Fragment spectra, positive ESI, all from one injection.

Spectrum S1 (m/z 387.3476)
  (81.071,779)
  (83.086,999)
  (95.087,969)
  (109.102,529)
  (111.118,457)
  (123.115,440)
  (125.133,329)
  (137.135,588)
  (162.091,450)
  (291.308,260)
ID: The ion is C23H47O4+. RT = 415 s

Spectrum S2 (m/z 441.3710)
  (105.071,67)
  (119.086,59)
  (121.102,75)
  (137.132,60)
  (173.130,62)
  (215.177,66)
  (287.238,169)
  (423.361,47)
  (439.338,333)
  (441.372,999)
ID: Tentative composition C30H49O2+. This scan alone may not settle the call. Estimated probability 0.75. RT = 416 s.
Assigned peaks: 441.372 = C30H49O2+ precursor; 423.361 = C30H47O+ loss of H2O; 287.238 = C20H31O+ loss of C10H18O; 137.132 = C10H17+; 121.102 = C9H13+; 119.086 = C9H11+; 105.071 = C8H9+

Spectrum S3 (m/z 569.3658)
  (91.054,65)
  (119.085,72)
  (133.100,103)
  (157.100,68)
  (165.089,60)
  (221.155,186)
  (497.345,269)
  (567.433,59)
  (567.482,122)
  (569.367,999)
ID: By mass alone: 91.054 C7H7+. No formula scored well. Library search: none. RT = 422 s

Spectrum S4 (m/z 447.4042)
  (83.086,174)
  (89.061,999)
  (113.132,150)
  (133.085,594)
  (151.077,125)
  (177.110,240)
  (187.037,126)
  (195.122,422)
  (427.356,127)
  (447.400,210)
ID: By mass alone: 113.132 C8H17+, 89.061 C4H9O2+, 83.086 C6H11+. No formula scored well. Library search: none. RT = 430 s

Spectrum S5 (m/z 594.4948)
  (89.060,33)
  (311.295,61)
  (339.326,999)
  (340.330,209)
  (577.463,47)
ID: Likely formula C32H64O8 ([M+NH4]+, ion C32H68NO8+). Some main peaks are unassigned, so the spectrum may be mixed. RT = 432 s

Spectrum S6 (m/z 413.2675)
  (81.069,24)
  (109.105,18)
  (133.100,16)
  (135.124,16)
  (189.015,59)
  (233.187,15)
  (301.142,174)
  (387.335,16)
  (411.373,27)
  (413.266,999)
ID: Tentatively Dioctyl Phthalate, CCCCCCCCOC(=O)c1ccccc1C(=O)OCCCCCCCC or a related isomer (C24H38O4, [M+Na]+). Estimated probability 0.58. RT = 440 s.
Assigned peaks: 413.266 = C24H38NaO4+ precursor; 301.142 = C16H22NaO4+ loss of C8H16; 233.187 = C14H26NaO+ loss of C10H12O3; 189.015 = C8H6NaO4+; 81.069 = C6H9+
Candidates for C24H38O4 [M+Na]+, with the chance of each: Dioctyl Phthalate, CCCCCCCCOC(=O)c1ccccc1C(=O)OCCCCCCCC: 0.58; Diisooctyl phthalate, CC(C)CCCCCOC(=O)c1ccccc1C(=O)OCCCCCC(C)C: 0.09; something else: 0.33

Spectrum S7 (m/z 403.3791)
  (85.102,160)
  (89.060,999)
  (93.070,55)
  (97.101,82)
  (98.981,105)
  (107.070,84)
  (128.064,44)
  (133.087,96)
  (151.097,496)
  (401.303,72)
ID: Tentatively 2-[2-(2-octadecoxyethoxy)ethoxy]ethanol, CCCCCCCCCCCCCCCCCCOCCOCCOCCO or a related isomer (C24H50O4, [M+H]+). Estimated probability 0.55. RT = 440 s.
Assigned peaks: 151.097 = C6H15O4+; 107.070 = C4H11O3+; 97.101 = C7H13+; 93.070 = C7H9+; 85.102 = C6H13+
Candidates for C24H50O4 [M+H]+, with the chance of each: 2-[2-(2-octadecoxyethoxy)ethoxy]ethanol, CCCCCCCCCCCCCCCCCCOCCOCCOCCO: 0.55; CC(C)CCCCCCCCCCCCCCCOCCOCCOCCO (in silico): 0.04; something else: 0.41

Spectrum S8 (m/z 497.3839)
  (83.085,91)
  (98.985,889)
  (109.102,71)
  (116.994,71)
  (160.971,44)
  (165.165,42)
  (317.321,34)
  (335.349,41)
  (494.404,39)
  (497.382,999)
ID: By mass alone: 109.102 C8H13+, 83.085 C6H11+. No formula scored well. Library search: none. RT = 442 s

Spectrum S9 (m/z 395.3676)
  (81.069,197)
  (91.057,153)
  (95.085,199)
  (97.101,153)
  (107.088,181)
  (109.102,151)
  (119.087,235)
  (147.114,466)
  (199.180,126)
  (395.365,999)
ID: Tentative composition C29H47+. This scan alone may not settle the call. RT = 445 s

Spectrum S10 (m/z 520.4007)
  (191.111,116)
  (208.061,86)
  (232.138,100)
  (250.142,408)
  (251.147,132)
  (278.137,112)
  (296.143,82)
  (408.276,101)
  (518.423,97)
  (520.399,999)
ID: No formula scored well. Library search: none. RT = 452 s

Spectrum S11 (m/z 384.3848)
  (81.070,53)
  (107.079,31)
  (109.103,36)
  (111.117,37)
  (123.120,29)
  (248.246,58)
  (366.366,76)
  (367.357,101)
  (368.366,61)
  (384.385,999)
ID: Tentative composition C24H50NO2+. RT = 455 s

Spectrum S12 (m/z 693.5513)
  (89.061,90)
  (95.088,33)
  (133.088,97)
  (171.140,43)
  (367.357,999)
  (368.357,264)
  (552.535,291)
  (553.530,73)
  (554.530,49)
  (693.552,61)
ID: Tentatively CCCCCCCCCCCCCCCCCCCCCC(=O)OCCOCCOCCOCCOCCOCCOCCOCCO or a related isomer (C38H76O10, [M+H]+). Estimated probability 0.63. RT = 458 s.
Assigned peaks: 693.552 = C38H77O10+ precursor; 367.357 = C24H47O2+; 171.140 = C10H19O2+
Candidates for C38H76O10 [M+H]+, with the chance of each: CCCCCCCCCCCCCCCCCCCCCC(=O)OCCOCCOCCOCCOCCOCCOCCOCCO: 0.63; something else: 0.37

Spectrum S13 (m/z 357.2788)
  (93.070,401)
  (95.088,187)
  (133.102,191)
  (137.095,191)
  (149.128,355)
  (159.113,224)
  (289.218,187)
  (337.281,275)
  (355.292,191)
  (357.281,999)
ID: Tentative composition C24H37O2+. Possibly formed in the source. RT = 460 s

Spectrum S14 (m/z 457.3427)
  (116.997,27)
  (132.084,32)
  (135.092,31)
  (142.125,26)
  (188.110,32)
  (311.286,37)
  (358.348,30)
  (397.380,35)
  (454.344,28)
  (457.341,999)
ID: Neutral losses: C6H10O4 to 311.286. By mass alone: 135.092 C8H11N2+. No formula scored well. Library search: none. RT = 462 s

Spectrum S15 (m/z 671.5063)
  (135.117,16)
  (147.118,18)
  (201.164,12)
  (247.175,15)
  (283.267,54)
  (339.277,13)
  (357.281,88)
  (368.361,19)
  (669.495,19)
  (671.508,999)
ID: By mass alone: 147.118 C11H15+, 135.117 C10H15+. No formula scored well. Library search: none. RT = 462 s

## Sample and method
Organism or sample type: Homo sapiens
MS platform: maXis
Preparation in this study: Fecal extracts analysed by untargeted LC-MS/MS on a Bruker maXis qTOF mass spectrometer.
This injection: method: maXis qTOF LC-MS/MS; plant types per week: fewer than 5; material: feces
Study: Feature-Based Molecular Networking Workshop - American Gut subset with metadata for plant consumption
